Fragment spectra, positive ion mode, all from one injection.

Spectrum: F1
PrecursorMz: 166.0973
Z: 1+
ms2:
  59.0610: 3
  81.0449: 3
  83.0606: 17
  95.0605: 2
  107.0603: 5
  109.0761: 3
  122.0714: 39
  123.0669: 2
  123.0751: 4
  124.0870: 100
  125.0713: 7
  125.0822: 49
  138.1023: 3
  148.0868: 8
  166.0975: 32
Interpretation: Ion C8H12N3O+, likely [M+H]+ of C8H11N3O; structure open. (p = 0.88). Eluted at 434 s.
Fragment ions: 166.0975 C8H12N3O+ (precursor) | 148.0868 C8H10N3+ | 125.0713 C6H9N2O+ | 124.0870 C6H10N3+ | 122.0714 C6H8N3+ | 107.0603 C6H7N2+ | 83.0606 C4H7N2+
Chance of each structure for C8H11N3O [M+H]+: N-[(2-methylpyrimidin-4-yl)methyl]acetamide, CC(=O)NCc1ccnc(C)n1, p=0.05 | CC(=O)Cc1cnc(C)nc1N (in silico), p=0.05 | Cc1ncc(CCC=O)c(N)n1 (in silico), p=0.03 | other, p=0.87

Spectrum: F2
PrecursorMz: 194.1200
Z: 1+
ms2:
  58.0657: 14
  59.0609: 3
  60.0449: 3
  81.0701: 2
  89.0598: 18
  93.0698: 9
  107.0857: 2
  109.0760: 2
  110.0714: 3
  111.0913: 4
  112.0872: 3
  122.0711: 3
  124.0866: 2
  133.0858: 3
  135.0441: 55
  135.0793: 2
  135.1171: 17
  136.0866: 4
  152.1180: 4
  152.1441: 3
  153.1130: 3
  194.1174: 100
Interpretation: Ion C11H16NO2+, likely [M+H]+ of C11H15NO2; structure open. (p = 0.82). Eluted at 437 s.
Fragment ions: 194.1174 C11H16NO2+ (precursor) | 135.1171 C10H15+ | 135.0441 C8H7O2+ | 107.0857 C8H11+ | 93.0698 C7H9+ | 81.0701 C6H9+ | 60.0449 C2H6NO+ | 58.0657 C3H8N+

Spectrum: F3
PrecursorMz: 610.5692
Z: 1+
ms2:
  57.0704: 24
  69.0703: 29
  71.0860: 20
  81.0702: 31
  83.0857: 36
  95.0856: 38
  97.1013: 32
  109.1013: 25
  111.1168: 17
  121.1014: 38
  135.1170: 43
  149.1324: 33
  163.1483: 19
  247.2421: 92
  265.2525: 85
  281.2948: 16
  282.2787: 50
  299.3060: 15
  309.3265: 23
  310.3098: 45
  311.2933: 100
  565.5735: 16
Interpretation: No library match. Formula: undetermined. Fragments with one fitting formula: 163.1483 C12H19+, 149.1324 C11H17+, 135.1170 C10H15+, 111.1168 C8H15+, 109.1013 C8H13+, 97.1013 C7H13+, 95.0856 C7H11+, 83.0857 C6H11+, 81.0702 C6H9+, 71.0860 C5H11+, 69.0703 C5H9+, 57.0704 C4H9+. Eluted at 440 s.

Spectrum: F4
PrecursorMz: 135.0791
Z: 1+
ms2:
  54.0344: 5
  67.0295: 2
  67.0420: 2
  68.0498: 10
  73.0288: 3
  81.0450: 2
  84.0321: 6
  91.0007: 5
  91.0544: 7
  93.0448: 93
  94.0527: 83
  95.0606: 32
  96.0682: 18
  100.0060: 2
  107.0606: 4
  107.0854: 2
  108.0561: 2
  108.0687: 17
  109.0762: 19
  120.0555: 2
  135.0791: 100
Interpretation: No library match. Formula: undetermined. Losses from the precursor: HCN to 108.0687. Fragments with one fitting formula: 95.0606 C5H7N2+, 91.0544 C7H7+, 68.0498 C4H6N+. Eluted at 440 s.

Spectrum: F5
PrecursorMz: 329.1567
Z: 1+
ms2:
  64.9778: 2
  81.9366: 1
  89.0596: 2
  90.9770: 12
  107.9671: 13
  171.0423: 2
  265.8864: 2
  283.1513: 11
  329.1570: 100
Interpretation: Tentative composition C14H26NaO7+. Another ion of the same compound would help confirm this. Eluted at 443 s.

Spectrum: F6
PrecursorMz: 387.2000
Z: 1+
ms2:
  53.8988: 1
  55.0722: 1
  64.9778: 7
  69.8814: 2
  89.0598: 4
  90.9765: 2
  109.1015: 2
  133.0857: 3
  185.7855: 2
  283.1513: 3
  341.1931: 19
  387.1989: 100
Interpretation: Ion C17H32NaO8+, likely [M+Na]+ of C17H32O8; structure open. Another ion of the same compound would help confirm this. (p = 0.70). Eluted at 445 s.
Fragment ions: 387.1989 C17H32NaO8+ (precursor) | 341.1931 C16H30NaO6+ | 283.1513 C13H24NaO5+ | 133.0857 C6H13O3+ | 109.1015 C8H13+ | 89.0598 C4H9O2+

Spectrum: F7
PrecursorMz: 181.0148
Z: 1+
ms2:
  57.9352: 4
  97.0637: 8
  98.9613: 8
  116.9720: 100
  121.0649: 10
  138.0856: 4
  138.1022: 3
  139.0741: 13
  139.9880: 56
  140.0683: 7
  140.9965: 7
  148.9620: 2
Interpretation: Reads as inorganic or metal-containing ion. (p = 0.80). Eluted at 447 s.

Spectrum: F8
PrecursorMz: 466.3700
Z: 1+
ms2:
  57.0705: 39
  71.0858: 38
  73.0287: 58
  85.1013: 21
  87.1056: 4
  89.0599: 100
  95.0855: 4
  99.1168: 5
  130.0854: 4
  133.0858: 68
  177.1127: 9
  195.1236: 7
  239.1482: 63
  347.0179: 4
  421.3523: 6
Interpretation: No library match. Ranked ion formulas (unconfirmed): C24H52NO7+ (94% of fragment height). Fragments with one fitting formula: 89.0599 C4H9O2+, 85.1013 C6H13+, 73.0287 C3H5O2+, 71.0858 C5H11+, 57.0705 C4H9+. Eluted at 447 s.

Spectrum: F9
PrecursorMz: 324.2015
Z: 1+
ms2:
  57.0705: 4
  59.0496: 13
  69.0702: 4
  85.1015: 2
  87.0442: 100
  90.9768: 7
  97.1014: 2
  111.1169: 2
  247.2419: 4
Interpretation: Ion C14H30NO7+, likely [M+NH4]+ of C14H26O7; structure open. (p = 0.73). Eluted at 448 s.
Fragment ions: 87.0442 C4H7O2+ | 59.0496 C3H7O+ | 57.0705 C4H9+

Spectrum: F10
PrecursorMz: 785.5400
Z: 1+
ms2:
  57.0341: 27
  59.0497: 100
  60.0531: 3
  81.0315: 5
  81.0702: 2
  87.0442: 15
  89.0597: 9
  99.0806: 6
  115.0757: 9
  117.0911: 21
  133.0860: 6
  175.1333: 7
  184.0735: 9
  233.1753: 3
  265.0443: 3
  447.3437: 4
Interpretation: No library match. Formula: undetermined. Fragments with one fitting formula: 89.0597 C4H9O2+, 87.0442 C4H7O2+, 59.0497 C3H7O+, 57.0341 C3H5O+. Eluted at 449 s.

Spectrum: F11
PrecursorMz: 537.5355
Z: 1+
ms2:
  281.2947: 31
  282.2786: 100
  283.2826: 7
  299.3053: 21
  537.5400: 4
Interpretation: [M+H]+ of C34H68N2O2; a weak lead is N-[2-(hexadecanoylamino)ethyl]hexadecanamide, CCCCCCCCCCCCCCCC(=O)NCCNC(=O)CCCCCCCCCCCCCCC or something close to it. Class: Fatty Acyls. (p = 0.68). Eluted at 449 s.
Fragment ions: 537.5400 C34H69N2O2+ (precursor) | 299.3053 C18H39N2O+ | 282.2786 C18H36NO+ | 281.2947 C18H37N2+
Chance of each structure for C34H68N2O2 [M+H]+: N-[2-(hexadecanoylamino)ethyl]hexadecanamide, CCCCCCCCCCCCCCCC(=O)NCCNC(=O)CCCCCCCCCCCCCCC, p=0.68 | other, p=0.32

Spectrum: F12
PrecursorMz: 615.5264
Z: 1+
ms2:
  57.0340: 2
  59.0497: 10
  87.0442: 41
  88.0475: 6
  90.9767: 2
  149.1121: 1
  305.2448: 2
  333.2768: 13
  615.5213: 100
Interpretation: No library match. Ranked ion formulas (unconfirmed): C35H71N2O6+ (77% of fragment height). Fragments with one fitting formula: 87.0442 C4H7O2+, 59.0497 C3H7O+. Eluted at 451 s.

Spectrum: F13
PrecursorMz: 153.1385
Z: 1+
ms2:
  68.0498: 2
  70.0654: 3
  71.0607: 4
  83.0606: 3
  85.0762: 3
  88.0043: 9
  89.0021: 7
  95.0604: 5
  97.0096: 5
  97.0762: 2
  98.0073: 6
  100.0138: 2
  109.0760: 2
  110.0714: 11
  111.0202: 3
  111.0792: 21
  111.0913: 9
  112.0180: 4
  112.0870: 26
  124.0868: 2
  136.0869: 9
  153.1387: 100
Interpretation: Composition C9H17N2+; not identified further. A better scan would help confirm this. Eluted at 452 s.

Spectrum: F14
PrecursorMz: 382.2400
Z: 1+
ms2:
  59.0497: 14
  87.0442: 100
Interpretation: Ion C17H36NO8+, likely [M+NH4]+ of C17H32O8; structure open. A better scan would help confirm this. (p = 0.74). Eluted at 453 s.
Fragment ions: 87.0442 C4H7O2+ | 59.0497 C3H7O+

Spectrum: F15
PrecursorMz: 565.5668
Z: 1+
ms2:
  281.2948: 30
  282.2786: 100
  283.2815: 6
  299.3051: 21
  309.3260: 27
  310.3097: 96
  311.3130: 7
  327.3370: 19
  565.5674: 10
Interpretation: Likely N-[2-(hexadecanoylamino)ethyl]octadecanamide, CCCCCCCCCCCCCCCCCC(=O)NCCNC(=O)CCCCCCCCCCCCCCC or a close isomer (C36H72N2O2, [M+H]+). (p = 0.73). Eluted at 454 s.
Fragment ions: 565.5674 C36H73N2O2+ (precursor) | 327.3370 C20H43N2O+ | 310.3097 C20H40NO+ | 309.3260 C20H41N2+ | 299.3051 C18H39N2O+ | 282.2786 C18H36NO+ | 281.2948 C18H37N2+
Chance of each structure for C36H72N2O2 [M+H]+: N-[2-(hexadecanoylamino)ethyl]octadecanamide, CCCCCCCCCCCCCCCCCC(=O)NCCNC(=O)CCCCCCCCCCCCCCC, p=0.73 | other, p=0.27

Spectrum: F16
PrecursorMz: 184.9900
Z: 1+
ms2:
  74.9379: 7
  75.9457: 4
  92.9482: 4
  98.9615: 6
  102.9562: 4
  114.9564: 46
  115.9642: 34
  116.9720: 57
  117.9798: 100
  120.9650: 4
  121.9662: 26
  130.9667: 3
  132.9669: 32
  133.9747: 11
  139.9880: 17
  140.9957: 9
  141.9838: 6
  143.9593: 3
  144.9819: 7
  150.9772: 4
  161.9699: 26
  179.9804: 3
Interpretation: Reads as inorganic or metal-containing ion. (p = 0.80). Eluted at 454 s.

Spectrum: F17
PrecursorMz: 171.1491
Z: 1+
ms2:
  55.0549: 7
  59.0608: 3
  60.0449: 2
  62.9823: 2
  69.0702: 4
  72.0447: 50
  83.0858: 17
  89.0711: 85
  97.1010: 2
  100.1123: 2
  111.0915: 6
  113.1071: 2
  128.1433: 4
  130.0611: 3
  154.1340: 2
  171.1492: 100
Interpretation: Ion C9H19N2O+, likely [M+H]+ of C9H18N2O; structure open. (p = 0.89). Eluted at 454 s.
Fragment ions: 171.1492 C9H19N2O+ (precursor) | 128.1433 C8H18N+ | 111.0915 C6H11N2+ | 89.0711 C3H9N2O+ | 83.0858 C6H11+ | 72.0447 C3H6NO+ | 69.0702 C5H9+ | 59.0608 C2H7N2+ | 55.0549 C4H7+
Chance of each structure for C9H18N2O [M+H]+: 3-Cyclohexyl-1,1-dimethylurea, CN(C)C(=O)NC1CCCCC1, p=0.28 | other, p=0.72

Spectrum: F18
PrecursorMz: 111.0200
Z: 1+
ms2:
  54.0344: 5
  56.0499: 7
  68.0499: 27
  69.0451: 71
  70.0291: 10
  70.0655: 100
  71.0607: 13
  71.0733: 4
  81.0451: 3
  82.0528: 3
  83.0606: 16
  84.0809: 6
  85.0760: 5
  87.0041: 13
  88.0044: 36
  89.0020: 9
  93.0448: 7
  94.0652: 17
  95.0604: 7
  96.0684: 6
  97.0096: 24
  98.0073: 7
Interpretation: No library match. Formula: undetermined. Eluted at 455 s.

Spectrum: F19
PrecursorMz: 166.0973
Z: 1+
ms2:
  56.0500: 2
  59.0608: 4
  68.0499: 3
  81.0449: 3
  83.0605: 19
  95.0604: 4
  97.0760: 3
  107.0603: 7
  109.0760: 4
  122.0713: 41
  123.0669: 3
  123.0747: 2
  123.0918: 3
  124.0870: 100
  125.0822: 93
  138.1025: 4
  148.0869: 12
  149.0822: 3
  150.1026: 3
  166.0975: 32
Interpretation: Ion C8H12N3O+, likely [M+H]+ of C8H11N3O; structure open. (p = 0.87). Eluted at 455 s.
Fragment ions: 166.0975 C8H12N3O+ (precursor) | 148.0869 C8H10N3+ | 138.1025 C7H12N3+ | 124.0870 C6H10N3+ | 122.0713 C6H8N3+ | 107.0603 C6H7N2+ | 83.0605 C4H7N2+
Chance of each structure for C8H11N3O [M+H]+: N-[(2-methylpyrimidin-4-yl)methyl]acetamide, CC(=O)NCc1ccnc(C)n1, p=0.05 | CC(=O)Cc1cnc(C)nc1N (in silico), p=0.05 | Cc1ncc(CCC=O)c(N)n1 (in silico), p=0.03 | other, p=0.87

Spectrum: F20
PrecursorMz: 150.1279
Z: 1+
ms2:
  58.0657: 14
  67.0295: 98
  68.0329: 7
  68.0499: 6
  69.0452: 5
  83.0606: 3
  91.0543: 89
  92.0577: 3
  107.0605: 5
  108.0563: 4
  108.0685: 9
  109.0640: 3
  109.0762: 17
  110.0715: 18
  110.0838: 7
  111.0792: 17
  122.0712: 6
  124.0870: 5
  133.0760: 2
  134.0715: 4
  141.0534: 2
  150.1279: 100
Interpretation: Composition C10H16N+; not identified further. Eluted at 455 s.

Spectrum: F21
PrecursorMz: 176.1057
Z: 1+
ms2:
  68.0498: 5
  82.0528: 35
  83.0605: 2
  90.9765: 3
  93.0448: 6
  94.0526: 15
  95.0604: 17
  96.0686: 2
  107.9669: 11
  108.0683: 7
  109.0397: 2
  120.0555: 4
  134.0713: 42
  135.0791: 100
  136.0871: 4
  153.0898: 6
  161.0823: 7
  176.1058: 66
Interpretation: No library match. Formula: undetermined. Eluted at 457 s.

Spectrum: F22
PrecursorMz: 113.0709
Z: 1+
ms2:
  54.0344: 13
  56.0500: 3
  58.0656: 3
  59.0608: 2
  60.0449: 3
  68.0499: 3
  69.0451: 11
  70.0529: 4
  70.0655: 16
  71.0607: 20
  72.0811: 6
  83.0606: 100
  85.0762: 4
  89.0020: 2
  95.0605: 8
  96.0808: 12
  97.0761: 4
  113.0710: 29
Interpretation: Ion C5H9N2O+, likely [M+H]+ of C5H8N2O; structure open. (p = 0.78). Eluted at 457 s.
Fragment ions: 113.0710 C5H9N2O+ (precursor) | 95.0605 C5H7N2+ | 83.0606 C4H7N2+ | 71.0607 C3H7N2+ | 70.0655 C4H8N+ | 69.0451 C3H5N2+ | 54.0344 C3H4N+

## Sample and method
Organism or sample type: Homo sapiens
Acquired on: Q Exactive
Preparation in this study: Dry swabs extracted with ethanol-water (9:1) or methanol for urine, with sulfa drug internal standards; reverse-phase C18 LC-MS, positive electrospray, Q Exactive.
Sample metadata: method: C18 positive ESI, Q Exactive
Data set: Amerindians UrbanizationGradient
